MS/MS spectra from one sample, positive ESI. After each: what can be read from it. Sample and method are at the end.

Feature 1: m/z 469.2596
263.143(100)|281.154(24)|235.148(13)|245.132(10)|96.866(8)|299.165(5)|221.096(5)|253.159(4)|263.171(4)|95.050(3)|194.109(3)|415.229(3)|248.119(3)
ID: Ion formula C28H37O6+; adduct and structure open. Collision energy 30.

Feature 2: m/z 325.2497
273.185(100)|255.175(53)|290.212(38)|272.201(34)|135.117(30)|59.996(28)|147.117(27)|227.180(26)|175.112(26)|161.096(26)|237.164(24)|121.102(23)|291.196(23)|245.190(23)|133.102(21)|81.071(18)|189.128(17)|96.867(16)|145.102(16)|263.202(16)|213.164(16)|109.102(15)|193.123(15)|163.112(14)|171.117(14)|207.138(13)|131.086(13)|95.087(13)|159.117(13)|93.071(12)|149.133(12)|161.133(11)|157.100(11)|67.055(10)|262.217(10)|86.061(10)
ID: Ion formula probably C18H33N2O3+. Another ion of the same compound would help confirm this. Estimated probability 0.75. Collision energy 30.
Peaks:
  m/z 272.201 C18H26NO+ (2 H2O + NH3 lost)
  m/z 263.202 C17H27O2+ (CH6N2O lost)
  m/z 227.180 C17H23+ (CH10N2O3 lost)
  m/z 213.164 C16H21+
  m/z 207.138 C13H19O2+
  m/z 193.123 C12H17O2+
  m/z 175.112 C12H15O+
  m/z 163.112 C11H15O+
  m/z 161.133 C12H17+
  m/z 161.096 C11H13O+
  m/z 159.117 C12H15+
  m/z 149.133 C11H17+
  m/z 147.117 C11H15+
  m/z 145.102 C11H13+
  m/z 135.117 C10H15+
  m/z 133.102 C10H13+
  m/z 131.086 C10H11+
  m/z 121.102 C9H13+
  m/z 109.102 C8H13+
  m/z 95.087 C7H11+
  m/z 93.071 C7H9+
  m/z 86.061 C4H8NO+
  m/z 81.071 C6H9+
  m/z 67.055 C5H7+

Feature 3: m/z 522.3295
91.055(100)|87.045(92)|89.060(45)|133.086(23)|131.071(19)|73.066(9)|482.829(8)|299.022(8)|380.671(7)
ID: [M+NH4]+ of C25H44O10, probably OCCOCCOCCOCCOCCOCCOCCOCCOCCOCc1ccccc1. Likely class: Benzene and substituted derivatives. Estimated probability 0.73. Collision energy 30.
Candidates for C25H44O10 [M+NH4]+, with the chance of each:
  OCCOCCOCCOCCOCCOCCOCCOCCOCCOCc1ccccc1 (73%)
  other (27%)
Peaks:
  m/z 133.086 C6H13O3+ (piece *CCOCCOCCO)
  m/z 131.071 C6H11O3+
  m/z 91.055 C7H7+ benzyl/tropylium
  m/z 89.060 C4H9O2+ (piece *CCOCCO)
  m/z 87.045 C4H7O2+
  m/z 73.066 C4H9O+

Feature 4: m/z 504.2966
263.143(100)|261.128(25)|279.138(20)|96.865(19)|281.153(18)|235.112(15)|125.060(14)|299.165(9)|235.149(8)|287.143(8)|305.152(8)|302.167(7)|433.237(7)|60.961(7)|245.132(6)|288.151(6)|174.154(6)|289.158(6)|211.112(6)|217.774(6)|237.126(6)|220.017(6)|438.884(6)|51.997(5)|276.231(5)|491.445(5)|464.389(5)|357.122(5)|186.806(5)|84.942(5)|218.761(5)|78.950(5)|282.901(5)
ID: Likely formula C28H38O7 ([M+NH4]+, ion C28H42NO7+). Collision energy 30.

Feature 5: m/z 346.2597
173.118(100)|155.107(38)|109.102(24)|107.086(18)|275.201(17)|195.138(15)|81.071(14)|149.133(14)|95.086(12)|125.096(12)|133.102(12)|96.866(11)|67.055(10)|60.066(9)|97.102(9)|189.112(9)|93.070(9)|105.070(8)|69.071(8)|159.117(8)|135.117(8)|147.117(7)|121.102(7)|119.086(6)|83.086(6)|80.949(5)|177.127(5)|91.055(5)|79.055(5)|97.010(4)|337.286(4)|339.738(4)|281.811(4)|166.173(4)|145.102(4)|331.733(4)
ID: Likely formula C18H32O5 ([M+NH4]+, ion C18H36NO5+). Estimated probability 0.82. Collision energy 30.
Peaks:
  m/z 173.118 C9H17O3+
  m/z 159.117 C12H15+
  m/z 155.107 C9H15O2+
  m/z 149.133 C11H17+
  m/z 147.117 C11H15+
  m/z 145.102 C11H13+
  m/z 135.117 C10H15+
  m/z 133.102 C10H13+
  m/z 125.096 C8H13O+
  m/z 121.102 C9H13+
  m/z 119.086 C9H11+
  m/z 109.102 C8H13+
  m/z 107.086 C8H11+
  m/z 105.070 C8H9+
  m/z 97.102 C7H13+
  m/z 95.086 C7H11+
  m/z 93.070 C7H9+
  m/z 91.055 C7H7+
  m/z 83.086 C6H11+
  m/z 81.071 C6H9+
  m/z 79.055 C6H7+
  m/z 69.071 C5H9+
  m/z 67.055 C5H7+

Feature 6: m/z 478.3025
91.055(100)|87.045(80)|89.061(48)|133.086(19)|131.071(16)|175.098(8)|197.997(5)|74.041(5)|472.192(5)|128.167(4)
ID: [M+NH4]+ of C23H40O9; best candidate, uncertain: OCCOCCOCCOCCOCCOCCOCCOCCOCc1ccccc1. Likely class: Benzene and substituted derivatives. Estimated probability 0.63. Collision energy 30.
Candidates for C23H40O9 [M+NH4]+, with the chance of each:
  OCCOCCOCCOCCOCCOCCOCCOCCOCc1ccccc1 (63%)
  OCCOCCOCCOCCOCCOCCOCCOCC(O)Cc1ccccc1 (3%)
  other (34%)
Peaks:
  m/z 175.098 C8H15O4+
  m/z 133.086 C6H13O3+
  m/z 131.071 C6H11O3+
  m/z 91.055 C7H7+
  m/z 89.061 C4H9O2+
  m/z 87.045 C4H7O2+

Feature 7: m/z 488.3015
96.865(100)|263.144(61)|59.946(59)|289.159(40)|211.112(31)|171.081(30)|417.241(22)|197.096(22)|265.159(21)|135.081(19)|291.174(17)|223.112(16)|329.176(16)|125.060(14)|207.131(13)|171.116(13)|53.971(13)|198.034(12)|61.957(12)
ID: Ion formula probably C28H42NO6+. Collision energy 30.

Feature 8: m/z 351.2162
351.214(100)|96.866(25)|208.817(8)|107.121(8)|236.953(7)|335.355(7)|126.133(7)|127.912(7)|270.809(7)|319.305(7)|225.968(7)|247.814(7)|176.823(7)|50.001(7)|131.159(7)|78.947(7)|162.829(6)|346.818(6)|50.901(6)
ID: Ion formula probably C18H32NaO5+. Another ion of the same compound would help confirm this. Collision energy 30.

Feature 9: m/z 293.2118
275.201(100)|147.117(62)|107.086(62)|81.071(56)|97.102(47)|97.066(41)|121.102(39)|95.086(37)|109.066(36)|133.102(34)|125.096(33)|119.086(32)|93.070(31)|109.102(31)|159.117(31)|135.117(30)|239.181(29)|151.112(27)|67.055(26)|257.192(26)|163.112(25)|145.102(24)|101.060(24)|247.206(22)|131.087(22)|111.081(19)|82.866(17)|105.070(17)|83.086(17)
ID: Ion formula C18H29O3+; adduct and structure open. Likely class: Fatty Acyls. Estimated probability 1.00. Collision energy 30.
Peaks:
  m/z 257.192 C18H25O+ (2 H2O lost)
  m/z 247.206 C17H27O+ (CH2O2 lost)
  m/z 239.181 C18H23+ (3 H2O lost)
  m/z 163.112 C11H15O+
  m/z 159.117 C12H15+
  m/z 151.112 C10H15O+
  m/z 147.117 C11H15+
  m/z 145.102 C11H13+
  m/z 135.117 C10H15+
  m/z 133.102 C10H13+
  m/z 131.087 C10H11+
  m/z 125.096 C8H13O+
  m/z 121.102 C9H13+
  m/z 119.086 C9H11+
  m/z 111.081 C7H11O+
  m/z 109.102 C8H13+
  m/z 109.066 C7H9O+
  m/z 107.086 C8H11+
  m/z 105.070 C8H9+
  m/z 101.060 C5H9O2+
  m/z 97.102 C7H13+
  m/z 97.066 C6H9O+
  m/z 95.086 C7H11+
  m/z 93.070 C7H9+
  m/z 83.086 C6H11+
  m/z 81.071 C6H9+
  m/z 67.055 C5H7+

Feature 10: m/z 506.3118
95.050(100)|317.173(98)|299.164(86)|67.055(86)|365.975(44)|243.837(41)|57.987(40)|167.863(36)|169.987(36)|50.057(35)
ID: Ion formula probably C28H44NO7+. Collision energy 30.

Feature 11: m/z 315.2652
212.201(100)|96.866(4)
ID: Ion formula probably C17H35N2O3+. Estimated probability 0.70. Collision energy 30.
Candidates, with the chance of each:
  carboxymethyl-[3-(decanoylamino)propyl]-dimethylazanium, CCCCCCCCCC(=O)NCCC[N+](C)(C)CC(=O)O as [M]+ (6%)
  2-[3-(decanoylamino)propyl-dimethylazaniumyl]acetate, CCCCCCCCCC(=O)NCCC[N+](C)(C)CC(=O)[O-] as [M+H]+ (5%)
  other (89%)
Peaks:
  m/z 212.201 C13H26NO+

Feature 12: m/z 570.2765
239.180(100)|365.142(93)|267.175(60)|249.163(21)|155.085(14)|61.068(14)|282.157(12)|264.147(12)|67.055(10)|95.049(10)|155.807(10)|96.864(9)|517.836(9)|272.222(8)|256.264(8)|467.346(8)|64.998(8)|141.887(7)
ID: Small ions: 95.049 C6H7O+, 67.055 C5H7+. Formula: undetermined. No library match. Collision energy 30.

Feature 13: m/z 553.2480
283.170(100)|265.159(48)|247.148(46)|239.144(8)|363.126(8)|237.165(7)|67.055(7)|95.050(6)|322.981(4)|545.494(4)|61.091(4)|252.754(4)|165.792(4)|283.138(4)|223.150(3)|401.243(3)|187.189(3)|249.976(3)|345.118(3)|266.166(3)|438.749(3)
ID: Small ions: 95.050 C6H7O+, 67.055 C5H7+. Formula: undetermined. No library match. Collision energy 30.

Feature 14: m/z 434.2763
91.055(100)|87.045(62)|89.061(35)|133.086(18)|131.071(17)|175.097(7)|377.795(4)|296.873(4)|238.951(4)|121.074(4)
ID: [M+NH4]+ of C21H36O8, probably OCCOCCOCCOCCOCCOCCOCCOCc1ccccc1. Likely class: Benzene and substituted derivatives. Estimated probability 0.73. Collision energy 30.
Candidates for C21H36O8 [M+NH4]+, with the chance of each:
  OCCOCCOCCOCCOCCOCCOCCOCc1ccccc1 (73%)
  other (27%)
Peaks:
  m/z 175.097 C8H15O4+
  m/z 133.086 C6H13O3+ (piece *CCOCCOCCO)
  m/z 131.071 C6H11O3+
  m/z 91.055 C7H7+ benzyl/tropylium
  m/z 89.061 C4H9O2+ (piece *CCOCCO)
  m/z 87.045 C4H7O2+

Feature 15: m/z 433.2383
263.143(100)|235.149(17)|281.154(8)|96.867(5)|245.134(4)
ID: Ranked ion formulas (unconfirmed): C20H37N2O6S+, score 0.09. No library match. Collision energy 30.

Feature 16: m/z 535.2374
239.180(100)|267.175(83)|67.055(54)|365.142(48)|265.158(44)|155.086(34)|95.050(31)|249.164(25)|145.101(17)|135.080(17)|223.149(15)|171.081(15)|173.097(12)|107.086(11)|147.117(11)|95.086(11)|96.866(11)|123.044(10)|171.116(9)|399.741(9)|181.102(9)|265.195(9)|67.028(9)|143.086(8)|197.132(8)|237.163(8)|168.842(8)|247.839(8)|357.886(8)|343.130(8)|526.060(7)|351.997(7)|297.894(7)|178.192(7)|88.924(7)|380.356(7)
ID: Small ions: 147.117 C11H15+, 123.044 C7H7O2+, 107.086 C8H11+, 95.086 C7H11+, 95.050 C6H7O+, 67.055 C5H7+. Formula: undetermined. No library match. Collision energy 30.
